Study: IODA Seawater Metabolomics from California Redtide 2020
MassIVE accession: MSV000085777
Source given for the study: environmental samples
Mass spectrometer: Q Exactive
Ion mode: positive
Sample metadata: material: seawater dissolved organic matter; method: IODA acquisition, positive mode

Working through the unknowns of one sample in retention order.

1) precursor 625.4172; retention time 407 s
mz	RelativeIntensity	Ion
86.0970	202	C5H12N+
88.0763	52	C4H10NO+
98.0606	41	C5H8NO+
100.1126	68	C6H14N+
132.1021	38
170.1176	68	C9H16NO2+
178.0863	28
182.1542	51	C11H20NO+
210.1126	999	C11H16NO3+
249.1601	68	C14H21N2O2+
267.1704	88	C14H23N2O3+
285.1811	69	C14H25N2O4+
359.2542	48	C18H35N2O5+
494.3226	25
512.3338	20
607.4074	104	C32H55N4O7+ loss of H2O
625.4260	109
Annotation: Likely formula C32H56N4O8 ([M+H]+, ion C32H57N4O8+).

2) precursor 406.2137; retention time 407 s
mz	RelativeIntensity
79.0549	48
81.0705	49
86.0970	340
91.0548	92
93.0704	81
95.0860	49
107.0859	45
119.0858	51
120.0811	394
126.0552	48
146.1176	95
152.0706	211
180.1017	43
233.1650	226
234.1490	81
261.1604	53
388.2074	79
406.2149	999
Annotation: Fragments with one fitting formula: 152.0706 C8H10NO2+, 146.1176 C7H16NO2+, 126.0552 C6H8NO2+, 120.0811 C8H10N+, 119.0858 C9H11+, 107.0859 C8H11+, 95.0860 C7H11+, 93.0704 C7H9+, 91.0548 C7H7+. Often a marker: 120.0811 (phenylalanine immonium), 91.0548 (benzyl or tropylium); isomers are possible.

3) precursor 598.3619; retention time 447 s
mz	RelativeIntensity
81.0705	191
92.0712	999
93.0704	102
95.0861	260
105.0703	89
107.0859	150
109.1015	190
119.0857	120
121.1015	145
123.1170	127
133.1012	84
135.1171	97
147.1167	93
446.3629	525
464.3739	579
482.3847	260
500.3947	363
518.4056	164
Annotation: Precursor loses SO3 to 518.4056. Fragments with one fitting formula: 147.1167 C11H15+, 135.1171 C10H15+, 123.1170 C9H15+, 119.0857 C9H11+, 109.1015 C8H13+, 107.0859 C8H11+, 105.0703 C8H9+, 95.0861 C7H11+.

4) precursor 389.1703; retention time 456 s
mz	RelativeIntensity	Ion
81.0706	96	C6H9+
95.0496	96	C6H7O+
95.0861	85	C7H11+
105.0702	90	C8H9+
107.0859	87	C8H11+
109.0651	102	C7H9O+
119.0858	91	C9H11+
135.0805	88
145.1013	83
227.1197	149
255.1129	792	C15H15N2O2+
283.1075	432	C16H15N2O3+
287.1389	999	C16H19N2O3+
315.1328	220
329.1479	308
357.1385	118
361.1758	338	C19H25N2O5+ loss of CO
371.1886	84
Annotation: Likely formula C20H24N2O6 ([M+H]+, ion C20H25N2O6+).

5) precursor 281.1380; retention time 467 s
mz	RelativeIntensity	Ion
99.0445	652	C5H7O2+
105.0702	282	C8H9+
109.0651	444	C7H9O+
119.0858	578	C9H11+
137.0598	361	C8H9O2+
151.0753	623	C9H11O2+
153.0546	703	C8H9O3+
161.0961	310	C11H13O+
175.1117	305	C12H15O+
189.0910	352	C12H13O2+ loss of C3H8O3
189.1273	299	C13H17O+ loss of C2H4O4
203.1067	631	C13H15O2+ loss of C2H6O3
221.1169	431	C13H17O3+ loss of C2H4O2
231.1015	895	C14H15O3+ loss of CH6O2
249.1122	999	C14H17O4+ loss of CH4O
263.1643	281
267.1226	462	C14H19O5+ loss of CH2
281.1379	349	C15H21O5+ (precursor)
Annotation: Likely formula C15H20O5 ([M+H]+, ion C15H21O5+).

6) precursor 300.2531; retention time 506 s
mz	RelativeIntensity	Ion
81.0705	102	C6H9+
86.0970	277	C5H12N+
87.0810	151	C5H11O+
95.0860	196	C7H11+
104.1074	999	C5H14NO+
112.0761	240	C6H10NO+
121.0650	84	C8H9O+
159.0806	92
173.0962	157
191.1067	85
201.0909	214
205.1225	106
219.1015	134
233.1173	165
251.1279	132
282.2426	488	C17H32NO2+ loss of H2O
283.1542	80
300.2536	370	C17H34NO3+ (precursor)
Annotation: Likely formula C17H33NO3 ([M+H]+, ion C17H34NO3+).

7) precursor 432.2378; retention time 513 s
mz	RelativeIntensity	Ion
81.0705	289	C6H9+
91.0548	393	C7H7+
93.0704	350	C7H9+
105.0703	390	C8H9+
107.0859	454	C8H11+
109.0652	289	C7H9O+
121.0650	337	C8H9O+
131.0856	368
133.1013	441
135.0806	314
145.1012	325
149.0961	304	C10H13O+
227.1070	413	C15H15O2+
263.1277	373	C15H19O4+
347.2220	474	C21H31O4+ loss of C3H3NO2
365.2333	318	C21H33O5+ loss of C3HNO
379.1908	328	C24H27O4+ loss of 2 H2O + NH3
397.2018	999	C24H29O5+ loss of H2O + NH3
Annotation: Tentative composition C24H34NO6+.

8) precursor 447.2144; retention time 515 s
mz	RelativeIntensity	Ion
115.0757	457	C6H11O2+
143.0704	661	C7H11O3+
145.1013	344
149.0598	355	C9H9O2+
157.1012	443	C12H13+
217.1221	397	C14H17O2+
263.0833	543
265.1596	308
269.1535	714
283.1697	287
291.0776	319
293.1538	282	C20H21O2+
311.1642	999	C20H23O3+
329.1743	641	C20H25O4+
343.1902	432	C21H27O4+
361.2015	322	C21H29O5+ loss of C2H7KO
365.1507	482	C21H26KO3+ loss of C2H10O3
397.1748	284
Annotation: Tentative composition C23H36KO6+. This ion alone may not settle the call.

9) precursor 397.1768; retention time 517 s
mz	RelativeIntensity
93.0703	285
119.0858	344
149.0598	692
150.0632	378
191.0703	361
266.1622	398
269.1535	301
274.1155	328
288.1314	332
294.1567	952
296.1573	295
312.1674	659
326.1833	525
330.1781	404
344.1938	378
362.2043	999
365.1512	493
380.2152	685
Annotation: Precursor loses CH4O to 365.1512. Fragments with one fitting formula: 119.0858 C9H11+, 93.0703 C7H9+.

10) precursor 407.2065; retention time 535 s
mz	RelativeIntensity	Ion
81.0706	228	C6H9+
93.0705	193	C7H9+
95.0497	181	C6H7O+
95.0860	170	C7H11+
105.0704	195	C8H9+
107.0859	207	C8H11+
109.0652	203	C7H9O+
115.0757	763	C6H11O2+
119.0858	176	C9H11+
131.0856	173
133.1013	174
143.0704	535	C7H11O3+
145.1012	192
147.0804	170	C10H11O+
161.0962	176	C11H13O+
189.0909	172	C12H13O2+
193.0497	999	C10H9O4+
407.2045	715	C22H31O7+ (precursor)
Annotation: Likely formula C22H30O7 ([M+H]+, ion C22H31O7+).

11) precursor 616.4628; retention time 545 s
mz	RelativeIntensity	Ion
81.0705	57	C6H9+
93.0703	57	C7H9+
95.0496	65	C6H7O+
95.0862	60	C7H11+
97.0653	64	C6H9O+
99.0810	62	C6H11O+
105.0702	49	C8H9+
107.0857	58	C8H11+
109.0652	63	C7H9O+
115.0756	175	C6H11O2+
117.0551	49	C5H9O3+
117.0913	999	C6H13O2+
119.0857	51	C9H11+
131.0704	107	C6H11O3+
145.0861	64
147.0806	55	C10H11O+
175.1329	383	C9H19O3+
233.1750	157	C12H25O4+
Annotation: Tentatively PPG (10), CC(O)COC(C)COC(C)COC(C)COC(C)COC(C)COC(C)COC(C)COC(C)COC(C)CO (C30H62O11, [M+NH4]+).
Possible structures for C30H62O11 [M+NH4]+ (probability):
  PPG (10), CC(O)COC(C)COC(C)COC(C)COC(C)COC(C)COC(C)COC(C)COC(C)COC(C)CO: 65%
  CC(O)COC(C)COC(C)COC(C)COC(C)COCC(C)OCC(C)OCC(C)OCC(C)OCC(C)O: 7%
  something else: 28%

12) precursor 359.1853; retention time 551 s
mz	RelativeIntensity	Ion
81.0705	416	C6H9+
93.0704	420	C7H9+
105.0703	358	C8H9+
107.0859	398	C8H11+
109.0652	330	C7H9O+
119.0858	351	C9H11+
131.0856	317
135.0806	316
149.0598	655	C9H9O2+
161.0960	319	C11H13O+
226.2166	824
267.1385	374	C18H19O2+ loss of C3H8O3
281.1542	395	C19H21O2+ loss of C2H6O3
285.1482	547	C18H21O3+ loss of C3H6O2
299.1646	377	C19H23O3+ loss of C2H4O2
309.1484	352	C20H21O3+ loss of CH6O2
327.1594	578	C20H23O4+ loss of CH4O
359.1841	999	C21H27O5+ (precursor)
Annotation: Ion formula C21H27O5+; adduct and structure open.

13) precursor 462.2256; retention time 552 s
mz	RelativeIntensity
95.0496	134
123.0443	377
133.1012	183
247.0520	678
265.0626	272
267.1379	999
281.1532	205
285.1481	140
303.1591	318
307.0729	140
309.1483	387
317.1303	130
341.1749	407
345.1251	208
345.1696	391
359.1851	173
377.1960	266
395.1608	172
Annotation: Fragments with one fitting formula: 123.0443 C7H7O2+, 95.0496 C6H7O+. Tentative formulas, best first: C21H37NO8P+ (84% of fragment height).

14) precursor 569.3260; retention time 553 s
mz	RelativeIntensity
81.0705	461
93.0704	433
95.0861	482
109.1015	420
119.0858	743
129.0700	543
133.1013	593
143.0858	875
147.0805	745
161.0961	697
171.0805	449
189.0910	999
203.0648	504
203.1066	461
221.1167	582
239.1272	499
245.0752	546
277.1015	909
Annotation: Fragments with one fitting formula: 143.0858 C11H11+, 129.0700 C10H9+, 119.0858 C9H11+, 109.1015 C8H13+, 95.0861 C7H11+, 93.0704 C7H9+.

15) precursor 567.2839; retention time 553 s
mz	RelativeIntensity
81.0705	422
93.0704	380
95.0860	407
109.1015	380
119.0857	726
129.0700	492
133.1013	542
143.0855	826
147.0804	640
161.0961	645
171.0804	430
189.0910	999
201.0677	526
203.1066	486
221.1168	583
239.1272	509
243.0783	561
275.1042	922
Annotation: Likely formula C25H40O13 ([M+NH4]+, ion C25H44NO13+). Likely class: Carboxylic acids and derivatives. What was isolated is the M+1 isotope of that ion.

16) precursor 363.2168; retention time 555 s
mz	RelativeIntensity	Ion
79.0549	554	C6H7+
81.0705	782	C6H9+
91.0547	646	C7H7+
93.0704	651	C7H9+
95.0497	577	C6H7O+
95.0861	724	C7H11+
101.0601	621	C5H9O2+
105.0703	705	C8H9+
107.0859	859	C8H11+
109.0651	923	C7H9O+
119.0858	713	C9H11+
121.1015	625
131.0857	599
133.1013	571
145.1013	657
149.0962	568	C10H13O+
313.1800	587	C20H25O3+ loss of CH6O2
363.2159	999	C21H31O5+ (precursor)
Annotation: Likely formula C21H30O5 ([M+H]+, ion C21H31O5+).

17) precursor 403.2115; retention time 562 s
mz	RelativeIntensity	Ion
79.0549	254	C6H7+
81.0705	399	C6H9+
93.0704	300	C7H9+
95.0496	288	C6H7O+
95.0860	281	C7H11+
105.0703	323	C8H9+
107.0859	359	C8H11+
109.0652	336	C7H9O+
109.1014	263	C8H13+
119.0858	363	C9H11+
123.0806	251	C8H11O+
131.0857	274
133.1013	292
135.0805	269
145.1012	281
147.0805	263	C10H11O+
161.0962	282	C11H13O+
403.2097	999	C23H31O6+ (precursor)
Annotation: Likely formula C23H30O6 ([M+H]+, ion C23H31O6+).

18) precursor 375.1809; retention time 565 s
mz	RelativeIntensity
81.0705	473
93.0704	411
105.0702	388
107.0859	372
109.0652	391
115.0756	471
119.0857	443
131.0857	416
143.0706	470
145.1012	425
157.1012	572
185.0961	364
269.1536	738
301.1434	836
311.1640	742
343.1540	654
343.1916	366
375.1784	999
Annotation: Fragments with one fitting formula: 157.1012 C12H13+, 143.0706 C7H11O3+, 119.0857 C9H11+, 115.0756 C6H11O2+, 109.0652 C7H9O+, 107.0859 C8H11+, 105.0702 C8H9+, 93.0704 C7H9+. Tentative formulas, best first: C21H27O6+ (91% of fragment height).

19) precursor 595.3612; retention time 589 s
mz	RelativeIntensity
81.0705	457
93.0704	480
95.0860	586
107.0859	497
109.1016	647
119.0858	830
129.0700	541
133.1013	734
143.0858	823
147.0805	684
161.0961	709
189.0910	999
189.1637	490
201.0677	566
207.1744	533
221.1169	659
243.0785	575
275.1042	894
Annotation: Fragments with one fitting formula: 143.0858 C11H11+, 129.0700 C10H9+, 119.0858 C9H11+, 109.1016 C8H13+, 107.0859 C8H11+, 95.0860 C7H11+. Tentative formulas, best first: C29H56O10P+ (91% of fragment height).

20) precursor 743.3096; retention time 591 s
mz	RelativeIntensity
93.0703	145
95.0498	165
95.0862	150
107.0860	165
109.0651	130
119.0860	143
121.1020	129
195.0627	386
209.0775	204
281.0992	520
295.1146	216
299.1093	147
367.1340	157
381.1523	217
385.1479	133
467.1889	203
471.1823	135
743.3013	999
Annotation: Fragments with one fitting formula: 119.0860 C9H11+, 109.0651 C7H9O+, 107.0860 C8H11+, 93.0703 C7H9+.

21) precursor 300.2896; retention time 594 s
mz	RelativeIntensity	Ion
81.0704	29	C6H9+
85.1017	20	C6H13+
93.0703	20	C7H9+
95.0860	37	C7H11+
104.0710	222	C4H10NO2+
107.0859	21	C8H11+
109.1015	23	C8H13+
121.1013	20
205.1586	25
215.1427	17
223.1690	23
233.1535	48
251.1642	26
252.2686	33	C17H34N+ loss of CH4O2
264.2679	24	C18H34N+ loss of 2 H2O
269.1744	28
282.2789	208	C18H36NO+ loss of H2O
300.2896	999	C18H38NO2+ (precursor)
Annotation: Likely formula C18H37NO2 ([M+H]+, ion C18H38NO2+).

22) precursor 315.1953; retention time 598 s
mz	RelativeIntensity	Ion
93.0704	365	C7H9+
95.0860	380	C7H11+
105.0703	389	C8H9+
107.0859	375	C8H11+
109.0651	457	C7H9O+
119.0858	365	C9H11+
131.0857	368
133.1013	370
157.1012	396	C12H13+
159.0805	429	C11H11O+
173.0961	456	C12H13O+
213.1275	407	C15H17O+
215.1067	565	C14H15O2+
241.1222	551	C16H17O2+ loss of C4H10O
255.1383	395	C17H19O2+ loss of C3H8O
283.1330	999
297.1844	576	C20H25O2+ loss of H2O
315.1957	939	C20H27O3+ (precursor)
Annotation: Ion formula C20H27O3+; adduct and structure open.

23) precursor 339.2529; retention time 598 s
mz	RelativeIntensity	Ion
79.0549	231	C6H7+
81.0705	438	C6H9+
93.0704	381	C7H9+
95.0860	384	C7H11+
105.0703	297	C8H9+
107.0859	368	C8H11+
109.0651	424	C7H9O+
109.1015	256	C8H13+
119.0857	326	C9H11+
121.0650	222	C8H9O+
121.1014	252
131.0857	237
133.1012	268
137.0961	204	C9H13O+
145.1012	231
165.1274	387	C11H17O+
289.2161	719	C19H29O2+ loss of CH6O2
321.2423	999	C20H33O3+ loss of H2O
Annotation: Likely formula C20H34O4 ([M+H]+, ion C20H35O4+).

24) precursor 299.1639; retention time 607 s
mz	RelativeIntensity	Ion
79.0549	361	C6H7+
81.0705	509	C6H9+
91.0548	388	C7H7+
93.0704	396	C7H9+
95.0860	454	C7H11+
105.0703	437	C8H9+
107.0859	601	C8H11+
119.0858	398	C9H11+
123.0806	326	C8H11O+
131.0857	410
133.1013	420
137.0962	353	C9H13O+
145.1012	344
239.1430	387	C17H19O+ loss of C2H4O2
249.1850	748
267.1375	435	C18H19O2+ loss of CH4O
267.1957	999
299.1640	705	C19H23O3+ (precursor)
Annotation: Ion formula C19H23O3+; adduct and structure open. A better scan would help confirm this.

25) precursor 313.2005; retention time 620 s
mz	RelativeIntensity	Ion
81.0704	67	C6H9+
93.0704	58	C7H9+
95.0860	70	C7H11+
105.0702	63	C8H9+
107.0859	54	C8H11+
109.1015	47	C8H13+
119.0857	65	C9H11+
121.1013	52
129.0699	45	C10H9+
133.1012	62
143.0855	51	C11H11+
145.1010	47
157.1011	49	C12H13+
165.0910	119	C10H13O2+
171.1168	55	C13H15+
207.1378	285	C13H19O2+
249.1483	999	C15H21O3+ loss of C2H8O2
281.1746	286	C16H25O4+ loss of CH4O
Annotation: Likely formula C17H28O5 ([M+H]+, ion C17H29O5+).
